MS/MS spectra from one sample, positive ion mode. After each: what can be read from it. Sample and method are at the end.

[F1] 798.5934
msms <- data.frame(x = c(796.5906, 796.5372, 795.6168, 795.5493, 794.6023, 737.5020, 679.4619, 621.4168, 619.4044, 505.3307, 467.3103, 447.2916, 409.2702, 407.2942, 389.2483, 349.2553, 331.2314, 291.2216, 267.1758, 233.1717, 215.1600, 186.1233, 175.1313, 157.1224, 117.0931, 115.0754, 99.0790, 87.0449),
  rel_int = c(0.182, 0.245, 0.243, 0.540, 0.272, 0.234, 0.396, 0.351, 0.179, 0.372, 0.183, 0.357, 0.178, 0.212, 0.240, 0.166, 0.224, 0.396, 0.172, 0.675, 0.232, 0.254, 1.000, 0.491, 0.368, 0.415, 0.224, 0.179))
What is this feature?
By mass alone: 157.1224 C9H17O2+, 115.0754 C6H11O2+. It comes off at 11.9 min.

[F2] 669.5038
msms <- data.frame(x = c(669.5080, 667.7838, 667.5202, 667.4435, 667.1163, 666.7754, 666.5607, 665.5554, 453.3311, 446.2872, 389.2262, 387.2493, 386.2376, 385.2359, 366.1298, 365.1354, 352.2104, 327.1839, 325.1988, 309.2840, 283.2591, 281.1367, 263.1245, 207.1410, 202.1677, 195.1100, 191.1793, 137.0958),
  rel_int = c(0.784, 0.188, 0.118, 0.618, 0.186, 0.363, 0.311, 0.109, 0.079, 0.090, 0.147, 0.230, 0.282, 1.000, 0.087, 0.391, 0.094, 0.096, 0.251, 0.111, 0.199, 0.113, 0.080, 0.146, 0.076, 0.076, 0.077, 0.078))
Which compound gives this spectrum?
Tentative composition C42H69O6+. A better scan would help confirm this. It comes off at 11.9 min.

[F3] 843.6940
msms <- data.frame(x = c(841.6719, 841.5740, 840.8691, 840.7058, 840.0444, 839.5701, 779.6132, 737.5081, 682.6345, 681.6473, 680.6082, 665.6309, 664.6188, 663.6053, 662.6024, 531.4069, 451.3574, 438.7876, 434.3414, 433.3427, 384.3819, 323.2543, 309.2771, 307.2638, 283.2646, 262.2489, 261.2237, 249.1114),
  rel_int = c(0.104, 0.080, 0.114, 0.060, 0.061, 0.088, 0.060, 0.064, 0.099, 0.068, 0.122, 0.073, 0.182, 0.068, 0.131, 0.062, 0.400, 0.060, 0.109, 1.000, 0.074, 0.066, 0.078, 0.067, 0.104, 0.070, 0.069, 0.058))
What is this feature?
Tentative composition C58H92NaO2+. A better scan would help confirm this. It comes off at 11.8 min.
Fragment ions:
- m/z 451.3574 C31H47O2+
- m/z 433.3427 C29H46NaO+
- m/z 307.2638 C20H35O2+

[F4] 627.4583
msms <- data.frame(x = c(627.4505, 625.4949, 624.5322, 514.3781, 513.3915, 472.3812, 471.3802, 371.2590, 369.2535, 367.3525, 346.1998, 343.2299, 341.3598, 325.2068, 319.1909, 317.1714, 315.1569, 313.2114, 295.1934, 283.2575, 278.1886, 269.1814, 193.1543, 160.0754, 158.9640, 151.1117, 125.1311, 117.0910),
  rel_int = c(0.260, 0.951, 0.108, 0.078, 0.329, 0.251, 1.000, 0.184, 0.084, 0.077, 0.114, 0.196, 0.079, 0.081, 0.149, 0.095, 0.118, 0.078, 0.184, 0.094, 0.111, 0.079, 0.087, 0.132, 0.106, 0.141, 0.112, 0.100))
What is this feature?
Tentative composition C37H64NaO6+. This ion alone may not settle the call. It comes off at 11.9 min.

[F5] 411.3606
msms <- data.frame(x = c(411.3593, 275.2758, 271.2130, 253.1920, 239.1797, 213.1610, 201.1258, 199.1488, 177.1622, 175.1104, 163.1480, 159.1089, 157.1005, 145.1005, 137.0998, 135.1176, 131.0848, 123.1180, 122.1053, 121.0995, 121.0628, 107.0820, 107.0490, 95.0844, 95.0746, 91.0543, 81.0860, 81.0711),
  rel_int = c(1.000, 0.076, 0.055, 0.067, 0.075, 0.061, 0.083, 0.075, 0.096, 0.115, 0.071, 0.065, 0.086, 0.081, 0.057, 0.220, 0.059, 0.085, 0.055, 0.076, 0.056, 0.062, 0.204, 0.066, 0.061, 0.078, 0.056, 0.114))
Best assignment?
Tentative composition C29H47O+. It comes off at 11.8 min.

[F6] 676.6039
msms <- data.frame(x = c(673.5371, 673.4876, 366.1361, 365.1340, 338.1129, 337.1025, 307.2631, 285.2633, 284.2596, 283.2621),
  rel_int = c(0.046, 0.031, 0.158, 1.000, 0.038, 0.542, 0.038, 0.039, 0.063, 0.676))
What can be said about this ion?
Tentative composition C39H82NO7+. It comes off at 11.9 min.

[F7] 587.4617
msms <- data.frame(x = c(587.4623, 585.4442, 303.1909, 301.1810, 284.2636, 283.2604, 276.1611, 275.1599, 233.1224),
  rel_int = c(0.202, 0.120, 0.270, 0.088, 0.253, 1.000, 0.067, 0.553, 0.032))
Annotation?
Tentative composition C37H63O5+. A better scan would help confirm this. It comes off at 11.7 min.

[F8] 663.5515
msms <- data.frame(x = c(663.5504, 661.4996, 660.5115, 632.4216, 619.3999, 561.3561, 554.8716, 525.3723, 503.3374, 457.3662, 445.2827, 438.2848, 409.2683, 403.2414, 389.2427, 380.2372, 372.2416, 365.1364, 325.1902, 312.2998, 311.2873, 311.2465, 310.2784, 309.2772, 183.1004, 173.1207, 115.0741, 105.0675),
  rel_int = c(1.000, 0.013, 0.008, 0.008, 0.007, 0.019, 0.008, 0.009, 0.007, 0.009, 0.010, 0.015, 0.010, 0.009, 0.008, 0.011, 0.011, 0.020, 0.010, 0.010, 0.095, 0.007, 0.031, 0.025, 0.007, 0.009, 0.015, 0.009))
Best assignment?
Tentative composition C41H75O6+. A better scan would help confirm this. It comes off at 11.9 min.

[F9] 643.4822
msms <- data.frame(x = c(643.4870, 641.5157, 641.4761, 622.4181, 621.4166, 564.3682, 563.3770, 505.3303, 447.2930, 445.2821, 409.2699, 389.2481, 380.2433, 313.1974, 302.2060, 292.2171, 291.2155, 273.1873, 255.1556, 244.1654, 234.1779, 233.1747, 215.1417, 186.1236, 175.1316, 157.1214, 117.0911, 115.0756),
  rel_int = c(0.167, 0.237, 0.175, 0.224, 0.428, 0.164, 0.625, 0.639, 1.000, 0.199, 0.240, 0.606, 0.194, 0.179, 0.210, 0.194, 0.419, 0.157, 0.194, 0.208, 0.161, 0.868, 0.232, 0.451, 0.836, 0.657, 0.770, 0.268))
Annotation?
By mass alone: 117.0911 C6H13O2+, 115.0756 C6H11O2+. It comes off at 11.7 min.

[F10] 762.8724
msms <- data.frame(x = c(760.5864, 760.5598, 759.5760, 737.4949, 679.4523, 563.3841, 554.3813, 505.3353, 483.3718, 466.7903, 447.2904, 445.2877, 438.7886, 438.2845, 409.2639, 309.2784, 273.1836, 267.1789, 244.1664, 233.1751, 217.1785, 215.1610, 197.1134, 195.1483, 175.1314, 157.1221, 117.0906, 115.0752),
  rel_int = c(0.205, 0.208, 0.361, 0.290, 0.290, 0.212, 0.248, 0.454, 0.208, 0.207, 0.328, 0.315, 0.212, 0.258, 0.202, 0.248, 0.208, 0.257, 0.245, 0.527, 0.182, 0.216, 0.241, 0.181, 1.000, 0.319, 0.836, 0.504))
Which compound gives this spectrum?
By mass alone: 157.1221 C9H17O2+, 117.0906 C6H13O2+, 115.0752 C6H11O2+. It comes off at 12.2 min.

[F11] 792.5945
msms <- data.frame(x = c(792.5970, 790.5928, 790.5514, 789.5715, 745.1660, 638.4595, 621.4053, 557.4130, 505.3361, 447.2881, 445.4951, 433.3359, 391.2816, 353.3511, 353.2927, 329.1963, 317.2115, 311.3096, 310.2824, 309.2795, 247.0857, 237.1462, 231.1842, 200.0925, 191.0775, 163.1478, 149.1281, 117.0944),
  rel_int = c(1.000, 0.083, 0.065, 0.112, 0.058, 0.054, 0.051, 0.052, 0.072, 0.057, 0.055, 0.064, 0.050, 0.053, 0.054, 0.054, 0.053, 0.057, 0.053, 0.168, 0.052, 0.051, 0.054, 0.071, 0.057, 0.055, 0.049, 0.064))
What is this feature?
Ion formula C44H83NNaO9+; adduct and structure open. This ion alone may not settle the call. It comes off at 11.8 min.

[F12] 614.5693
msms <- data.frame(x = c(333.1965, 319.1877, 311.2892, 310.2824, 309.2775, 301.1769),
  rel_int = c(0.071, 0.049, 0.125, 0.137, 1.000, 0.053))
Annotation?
Likely formula C37H72O5 ([M+NH4]+, ion C37H76NO5+). It comes off at 12.1 min.
Fragment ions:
- m/z 309.2775 C20H37O2+

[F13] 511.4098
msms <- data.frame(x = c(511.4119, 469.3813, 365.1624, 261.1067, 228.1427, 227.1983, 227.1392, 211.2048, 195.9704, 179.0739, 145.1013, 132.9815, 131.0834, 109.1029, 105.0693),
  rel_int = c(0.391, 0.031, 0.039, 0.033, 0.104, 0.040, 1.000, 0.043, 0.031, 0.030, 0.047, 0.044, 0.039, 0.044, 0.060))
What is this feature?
By mass alone: 105.0693 C8H9+. Ranked ion formulas (unconfirmed): C29H55N2O5+ (46% of fragment height). It comes off at 11.7 min.

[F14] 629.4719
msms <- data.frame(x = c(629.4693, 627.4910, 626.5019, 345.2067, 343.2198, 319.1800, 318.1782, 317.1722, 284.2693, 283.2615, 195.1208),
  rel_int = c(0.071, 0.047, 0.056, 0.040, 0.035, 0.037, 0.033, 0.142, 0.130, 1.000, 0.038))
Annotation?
Tentative composition C39H65O6+. A better scan would help confirm this. It comes off at 11.8 min.
Fragment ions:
- m/z 629.4693 C39H65O6+ (precursor)
- m/z 317.1722 C19H25O4+
- m/z 283.2615 C18H35O2+

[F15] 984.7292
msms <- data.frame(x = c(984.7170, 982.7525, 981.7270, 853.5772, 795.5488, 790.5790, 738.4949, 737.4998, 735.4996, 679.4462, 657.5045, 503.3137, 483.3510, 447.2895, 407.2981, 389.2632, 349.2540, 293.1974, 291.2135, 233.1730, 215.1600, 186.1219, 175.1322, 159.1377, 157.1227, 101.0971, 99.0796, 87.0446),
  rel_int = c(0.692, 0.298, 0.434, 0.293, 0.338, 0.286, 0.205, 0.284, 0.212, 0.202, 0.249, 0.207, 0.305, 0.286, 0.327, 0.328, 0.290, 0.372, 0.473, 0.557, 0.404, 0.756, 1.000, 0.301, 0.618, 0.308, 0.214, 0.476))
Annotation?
By mass alone: 159.1377 C9H19O2+, 87.0446 C4H7O2+. It comes off at 12.0 min.

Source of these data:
Sample origin: Homo sapiens
Mass spectrometer: maXis
Study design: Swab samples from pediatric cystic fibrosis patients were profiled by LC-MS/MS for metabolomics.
Clinical group: pediatric cystic fibrosis
Method: maXis LC-MS/MS
Project: Pediatric CF samples
Tags: Cystic fibrosis, pediatric
Accession: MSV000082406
